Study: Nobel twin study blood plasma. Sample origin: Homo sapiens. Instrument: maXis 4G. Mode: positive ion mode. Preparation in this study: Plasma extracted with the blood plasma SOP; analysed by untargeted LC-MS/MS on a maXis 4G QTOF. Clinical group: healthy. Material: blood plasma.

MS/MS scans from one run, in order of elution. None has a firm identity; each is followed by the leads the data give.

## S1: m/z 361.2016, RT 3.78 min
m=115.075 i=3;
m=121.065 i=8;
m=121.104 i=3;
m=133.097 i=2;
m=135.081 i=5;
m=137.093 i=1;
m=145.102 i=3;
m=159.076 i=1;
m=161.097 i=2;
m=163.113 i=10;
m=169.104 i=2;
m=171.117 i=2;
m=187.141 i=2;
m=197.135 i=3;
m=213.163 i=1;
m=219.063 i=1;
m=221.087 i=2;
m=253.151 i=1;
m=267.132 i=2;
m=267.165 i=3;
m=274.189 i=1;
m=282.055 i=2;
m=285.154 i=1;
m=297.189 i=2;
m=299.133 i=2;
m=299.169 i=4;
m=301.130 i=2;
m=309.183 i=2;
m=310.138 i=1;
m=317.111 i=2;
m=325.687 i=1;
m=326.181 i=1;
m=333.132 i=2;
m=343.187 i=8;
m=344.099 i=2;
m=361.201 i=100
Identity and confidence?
Ion C21H29O5+, likely [M+H]+ of C21H28O5; structure open.

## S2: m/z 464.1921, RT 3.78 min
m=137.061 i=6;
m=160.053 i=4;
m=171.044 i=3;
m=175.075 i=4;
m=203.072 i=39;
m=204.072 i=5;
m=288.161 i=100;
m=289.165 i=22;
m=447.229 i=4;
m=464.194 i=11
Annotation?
Best ion formula, uncertain: C23H30NO9+. A better scan would help confirm this.
Peaks: m/z 175.075 C11H11O2+; m/z 288.161 C17H22NO3+; m/z 464.194 C23H30NO9+ (precursor)

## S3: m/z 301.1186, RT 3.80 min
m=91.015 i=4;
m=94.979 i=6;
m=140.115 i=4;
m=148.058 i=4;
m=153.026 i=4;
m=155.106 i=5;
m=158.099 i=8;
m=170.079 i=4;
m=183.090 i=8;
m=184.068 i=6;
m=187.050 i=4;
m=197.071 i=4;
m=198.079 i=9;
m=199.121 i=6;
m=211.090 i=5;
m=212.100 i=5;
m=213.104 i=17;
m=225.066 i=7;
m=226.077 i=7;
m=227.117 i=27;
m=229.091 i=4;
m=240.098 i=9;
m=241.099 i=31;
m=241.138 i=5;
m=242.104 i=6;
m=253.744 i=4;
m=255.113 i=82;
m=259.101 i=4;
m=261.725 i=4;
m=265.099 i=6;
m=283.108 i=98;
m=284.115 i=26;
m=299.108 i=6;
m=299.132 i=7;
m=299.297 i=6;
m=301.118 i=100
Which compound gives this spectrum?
Ion C16H17N2O4+, likely [M+H]+ of C16H16N2O4; structure open.
Peaks: m/z 187.050 C10H7N2O2+; m/z 197.071 C12H9N2O+; m/z 225.066 C13H9N2O2+; m/z 255.113 C15H15N2O2+; m/z 283.108 C16H15N2O3+; m/z 284.115 C16H16N2O3+•; m/z 301.118 C16H17N2O4+ (precursor)

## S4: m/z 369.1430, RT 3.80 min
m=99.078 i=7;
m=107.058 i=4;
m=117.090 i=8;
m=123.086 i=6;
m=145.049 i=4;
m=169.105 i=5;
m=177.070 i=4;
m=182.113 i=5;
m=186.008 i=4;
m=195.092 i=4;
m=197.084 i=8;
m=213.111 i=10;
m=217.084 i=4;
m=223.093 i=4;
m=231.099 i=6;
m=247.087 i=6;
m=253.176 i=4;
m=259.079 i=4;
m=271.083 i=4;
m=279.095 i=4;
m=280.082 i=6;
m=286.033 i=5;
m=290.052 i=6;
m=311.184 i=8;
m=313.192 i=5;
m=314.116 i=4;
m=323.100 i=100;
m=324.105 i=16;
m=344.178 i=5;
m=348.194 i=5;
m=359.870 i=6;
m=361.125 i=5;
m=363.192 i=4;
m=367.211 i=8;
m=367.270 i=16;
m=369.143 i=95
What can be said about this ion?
Best ion formula, uncertain: C20H21N2O5+. A better scan would help confirm this.

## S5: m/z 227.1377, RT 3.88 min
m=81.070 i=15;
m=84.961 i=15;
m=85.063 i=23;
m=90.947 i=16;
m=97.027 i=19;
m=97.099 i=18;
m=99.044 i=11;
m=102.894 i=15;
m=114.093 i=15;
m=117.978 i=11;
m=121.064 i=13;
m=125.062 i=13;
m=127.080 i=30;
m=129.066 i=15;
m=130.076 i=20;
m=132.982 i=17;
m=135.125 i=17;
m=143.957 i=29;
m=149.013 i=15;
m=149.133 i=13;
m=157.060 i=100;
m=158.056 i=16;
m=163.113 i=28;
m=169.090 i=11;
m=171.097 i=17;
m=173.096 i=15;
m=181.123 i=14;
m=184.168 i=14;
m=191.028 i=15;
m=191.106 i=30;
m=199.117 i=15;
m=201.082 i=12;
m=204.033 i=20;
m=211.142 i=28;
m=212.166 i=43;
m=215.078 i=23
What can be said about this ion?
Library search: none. No formula scored well. Fragments with one fitting formula: 129.066 C5H9N2O2+, 99.044 C5H7O2+, 81.070 C6H9+.

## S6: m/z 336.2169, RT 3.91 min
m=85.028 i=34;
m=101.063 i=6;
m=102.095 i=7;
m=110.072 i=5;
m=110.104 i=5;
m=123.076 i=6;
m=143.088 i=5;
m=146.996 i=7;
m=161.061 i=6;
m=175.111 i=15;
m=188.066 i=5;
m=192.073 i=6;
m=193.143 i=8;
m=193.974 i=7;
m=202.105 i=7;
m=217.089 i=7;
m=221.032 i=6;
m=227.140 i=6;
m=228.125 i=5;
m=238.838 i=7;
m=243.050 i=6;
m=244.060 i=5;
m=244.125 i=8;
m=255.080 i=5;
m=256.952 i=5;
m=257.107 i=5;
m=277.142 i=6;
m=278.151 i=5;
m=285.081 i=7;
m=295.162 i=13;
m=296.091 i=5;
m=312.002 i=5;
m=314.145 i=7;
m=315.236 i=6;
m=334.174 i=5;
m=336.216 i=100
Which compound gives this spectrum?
Best ion formula, uncertain: C19H30NO4+.

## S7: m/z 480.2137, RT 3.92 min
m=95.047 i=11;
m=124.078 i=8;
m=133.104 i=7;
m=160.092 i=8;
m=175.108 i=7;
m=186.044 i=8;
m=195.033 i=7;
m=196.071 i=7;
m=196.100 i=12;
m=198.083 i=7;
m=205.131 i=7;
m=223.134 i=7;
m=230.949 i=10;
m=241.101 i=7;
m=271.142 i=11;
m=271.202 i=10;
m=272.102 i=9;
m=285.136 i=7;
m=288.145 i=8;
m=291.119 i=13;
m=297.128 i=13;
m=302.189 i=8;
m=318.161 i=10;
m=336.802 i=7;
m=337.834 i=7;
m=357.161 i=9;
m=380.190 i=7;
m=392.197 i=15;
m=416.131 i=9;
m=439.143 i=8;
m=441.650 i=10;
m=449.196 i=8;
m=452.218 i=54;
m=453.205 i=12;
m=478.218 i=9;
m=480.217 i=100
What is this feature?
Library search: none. No formula scored well. Neutral losses: CO to 452.218, C6H10O5 to 318.161.

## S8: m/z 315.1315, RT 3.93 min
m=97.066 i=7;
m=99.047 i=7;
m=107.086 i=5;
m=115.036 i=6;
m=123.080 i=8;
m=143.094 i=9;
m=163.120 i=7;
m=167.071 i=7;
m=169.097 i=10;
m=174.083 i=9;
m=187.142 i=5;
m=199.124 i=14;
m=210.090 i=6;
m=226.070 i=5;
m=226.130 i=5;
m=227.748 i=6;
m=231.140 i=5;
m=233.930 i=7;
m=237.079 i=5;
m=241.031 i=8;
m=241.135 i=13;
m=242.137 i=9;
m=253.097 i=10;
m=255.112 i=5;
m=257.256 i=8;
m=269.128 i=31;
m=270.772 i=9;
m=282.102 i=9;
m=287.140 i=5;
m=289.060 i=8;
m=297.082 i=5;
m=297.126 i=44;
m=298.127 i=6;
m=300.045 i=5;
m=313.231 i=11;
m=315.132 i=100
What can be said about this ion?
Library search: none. No formula scored well. Fragments with one fitting formula: 169.097 C8H13N2O2+, 107.086 C8H11+.

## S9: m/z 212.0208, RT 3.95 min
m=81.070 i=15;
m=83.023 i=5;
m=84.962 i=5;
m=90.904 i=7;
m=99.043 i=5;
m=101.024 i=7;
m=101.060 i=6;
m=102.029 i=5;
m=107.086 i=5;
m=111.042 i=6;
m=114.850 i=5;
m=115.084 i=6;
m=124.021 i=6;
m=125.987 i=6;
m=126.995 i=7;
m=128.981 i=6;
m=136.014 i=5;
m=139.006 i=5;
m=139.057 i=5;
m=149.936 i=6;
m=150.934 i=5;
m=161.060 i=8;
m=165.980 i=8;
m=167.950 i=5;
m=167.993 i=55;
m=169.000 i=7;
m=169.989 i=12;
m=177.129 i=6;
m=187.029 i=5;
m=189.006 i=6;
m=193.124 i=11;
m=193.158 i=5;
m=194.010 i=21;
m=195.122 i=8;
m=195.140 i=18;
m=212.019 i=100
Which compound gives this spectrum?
Best ion formula, uncertain: C9H10NOS2+. A better scan would help confirm this.

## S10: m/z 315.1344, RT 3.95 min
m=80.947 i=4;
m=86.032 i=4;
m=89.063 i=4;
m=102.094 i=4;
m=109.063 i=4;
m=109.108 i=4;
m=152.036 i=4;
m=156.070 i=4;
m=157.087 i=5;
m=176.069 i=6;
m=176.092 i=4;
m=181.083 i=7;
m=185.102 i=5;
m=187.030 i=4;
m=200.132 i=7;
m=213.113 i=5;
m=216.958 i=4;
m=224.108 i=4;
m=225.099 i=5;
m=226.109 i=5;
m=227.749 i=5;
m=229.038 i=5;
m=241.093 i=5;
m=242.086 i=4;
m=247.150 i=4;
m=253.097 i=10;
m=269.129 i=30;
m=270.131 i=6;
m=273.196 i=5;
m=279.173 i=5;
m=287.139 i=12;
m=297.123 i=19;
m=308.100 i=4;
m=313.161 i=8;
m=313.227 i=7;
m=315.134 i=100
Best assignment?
Ion C17H19N2O4+, likely [M+H]+ of C17H18N2O4; structure open.

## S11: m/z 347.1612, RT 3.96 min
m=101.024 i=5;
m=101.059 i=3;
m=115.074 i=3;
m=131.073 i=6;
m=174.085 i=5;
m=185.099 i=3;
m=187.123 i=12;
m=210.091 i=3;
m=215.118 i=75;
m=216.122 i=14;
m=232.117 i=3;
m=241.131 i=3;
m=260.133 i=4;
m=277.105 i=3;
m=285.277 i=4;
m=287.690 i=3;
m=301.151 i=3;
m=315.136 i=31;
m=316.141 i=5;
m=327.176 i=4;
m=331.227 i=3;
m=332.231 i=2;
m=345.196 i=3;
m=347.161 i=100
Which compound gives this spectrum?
Best ion formula, uncertain: C18H23N2O5+. A better scan would help confirm this.
Peaks: m/z 101.024 C4H5O3+; m/z 187.123 C12H15N2+; m/z 215.118 C13H15N2O+; m/z 347.161 C18H23N2O5+ (precursor)

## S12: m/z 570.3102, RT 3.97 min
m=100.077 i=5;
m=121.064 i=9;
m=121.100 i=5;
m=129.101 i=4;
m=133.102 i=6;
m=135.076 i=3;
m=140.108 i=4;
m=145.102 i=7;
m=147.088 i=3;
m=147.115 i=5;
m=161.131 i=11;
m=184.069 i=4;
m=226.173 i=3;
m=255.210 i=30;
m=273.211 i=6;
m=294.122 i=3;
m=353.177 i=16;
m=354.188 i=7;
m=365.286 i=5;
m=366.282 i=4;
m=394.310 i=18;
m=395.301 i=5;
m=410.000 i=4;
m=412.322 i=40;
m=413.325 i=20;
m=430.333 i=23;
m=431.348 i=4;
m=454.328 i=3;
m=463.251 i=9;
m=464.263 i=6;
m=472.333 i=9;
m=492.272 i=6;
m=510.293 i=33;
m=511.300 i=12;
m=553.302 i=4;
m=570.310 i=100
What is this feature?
Ion C29H48NO8S+, likely [M+H]+ of C29H47NO8S; structure open. Likely class: Steroids and steroid derivatives.
Peaks: m/z 100.077 C5H10NO+; m/z 121.064 C8H9O+; m/z 121.100 C9H13+; m/z 133.102 C10H13+; m/z 140.108 C8H14NO+; m/z 145.102 C11H13+; m/z 255.210 C19H27+; m/z 354.188 C19H30O4S+•; m/z 365.286 C26H37O+; m/z 366.282 C22H40NOS+; m/z 394.310 C27H40NO+; m/z 395.301 C20H43O7+; m/z 412.322 C27H42NO2+; m/z 430.333 C27H44NO3+; m/z 463.251 C26H39O5S+; m/z 492.272 C27H40O8+•; m/z 570.310 C29H48NO8S+ (precursor)

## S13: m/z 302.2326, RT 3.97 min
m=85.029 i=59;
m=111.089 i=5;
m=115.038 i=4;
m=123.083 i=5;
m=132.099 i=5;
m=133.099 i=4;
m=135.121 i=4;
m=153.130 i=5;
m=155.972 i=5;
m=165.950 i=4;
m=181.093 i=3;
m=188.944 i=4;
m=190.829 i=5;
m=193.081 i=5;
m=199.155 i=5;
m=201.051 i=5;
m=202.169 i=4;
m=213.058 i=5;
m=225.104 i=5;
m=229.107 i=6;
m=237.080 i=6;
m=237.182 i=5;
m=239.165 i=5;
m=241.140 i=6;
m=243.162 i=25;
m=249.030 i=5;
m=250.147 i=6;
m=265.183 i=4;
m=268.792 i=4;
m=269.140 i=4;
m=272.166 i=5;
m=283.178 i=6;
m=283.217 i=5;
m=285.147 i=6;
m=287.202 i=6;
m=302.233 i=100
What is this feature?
Best ion formula, uncertain: C16H32NO4+. Likely class: Fatty Acyls.
Peaks: m/z 85.029 C4H5O2+; m/z 115.038 C5H7O3+; m/z 239.165 C14H23O3+; m/z 302.233 C16H32NO4+ (precursor)

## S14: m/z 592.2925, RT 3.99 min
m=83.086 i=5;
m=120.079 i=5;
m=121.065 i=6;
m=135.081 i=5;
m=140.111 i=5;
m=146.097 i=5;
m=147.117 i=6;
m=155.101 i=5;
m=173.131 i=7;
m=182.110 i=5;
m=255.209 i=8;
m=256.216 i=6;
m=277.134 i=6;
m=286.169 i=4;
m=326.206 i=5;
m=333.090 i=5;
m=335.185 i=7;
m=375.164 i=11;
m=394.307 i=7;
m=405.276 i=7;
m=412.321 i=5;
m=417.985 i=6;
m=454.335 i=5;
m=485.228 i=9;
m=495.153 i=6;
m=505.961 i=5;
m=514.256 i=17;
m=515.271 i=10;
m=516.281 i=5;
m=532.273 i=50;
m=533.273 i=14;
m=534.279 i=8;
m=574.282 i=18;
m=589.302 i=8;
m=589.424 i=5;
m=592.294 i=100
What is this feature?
Ion C29H47NNaO8S+, likely [M+Na]+ of C29H47NO8S; structure open. Likely class: Steroids and steroid derivatives. This ion alone may not settle the call.
Peaks: m/z 83.086 C6H11+; m/z 120.079 C6H11NNa+; m/z 121.065 C8H9O+; m/z 135.081 C9H11O+; m/z 146.097 C10H12N+; m/z 147.117 C11H15+; m/z 335.185 C19H27O5+; m/z 375.164 C21H27O4S+; m/z 405.276 C26H38NaO2+; m/z 412.321 C27H42NO2+; m/z 515.271 C29H41NO5S+•; m/z 574.282 C29H45NNaO7S+; m/z 592.294 C29H47NNaO8S+ (precursor)

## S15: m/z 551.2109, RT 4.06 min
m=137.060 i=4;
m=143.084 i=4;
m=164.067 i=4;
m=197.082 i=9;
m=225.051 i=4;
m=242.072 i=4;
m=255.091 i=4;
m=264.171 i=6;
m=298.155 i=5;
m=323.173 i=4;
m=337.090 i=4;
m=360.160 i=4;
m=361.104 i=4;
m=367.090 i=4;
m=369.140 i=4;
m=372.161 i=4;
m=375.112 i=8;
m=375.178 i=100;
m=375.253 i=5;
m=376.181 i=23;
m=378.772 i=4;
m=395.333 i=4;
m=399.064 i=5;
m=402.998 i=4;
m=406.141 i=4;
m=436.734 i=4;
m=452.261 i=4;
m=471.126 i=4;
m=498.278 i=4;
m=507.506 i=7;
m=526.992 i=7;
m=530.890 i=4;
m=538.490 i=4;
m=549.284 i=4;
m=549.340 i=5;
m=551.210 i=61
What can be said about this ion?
Best ion formula, uncertain: C25H36NaO12+.
Peaks: m/z 137.060 C8H9O2+; m/z 197.082 C10H13O4+; m/z 337.090 C14H18NaO8+; m/z 369.140 C14H25O11+; m/z 375.178 C19H28NaO6+; m/z 551.210 C25H36NaO12+ (precursor)

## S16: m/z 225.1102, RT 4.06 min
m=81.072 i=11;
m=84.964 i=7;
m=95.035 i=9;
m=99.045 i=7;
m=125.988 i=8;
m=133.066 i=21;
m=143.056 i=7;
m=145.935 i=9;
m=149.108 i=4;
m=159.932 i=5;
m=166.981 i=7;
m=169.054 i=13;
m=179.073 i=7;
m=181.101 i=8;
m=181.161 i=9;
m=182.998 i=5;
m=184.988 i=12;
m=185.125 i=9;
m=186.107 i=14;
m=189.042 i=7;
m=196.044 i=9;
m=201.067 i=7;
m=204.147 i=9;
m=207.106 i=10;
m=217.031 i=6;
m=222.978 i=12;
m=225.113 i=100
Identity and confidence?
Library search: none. No formula scored well. Fragments with one fitting formula: 149.108 C9H13N2+, 99.045 C5H7O2+.
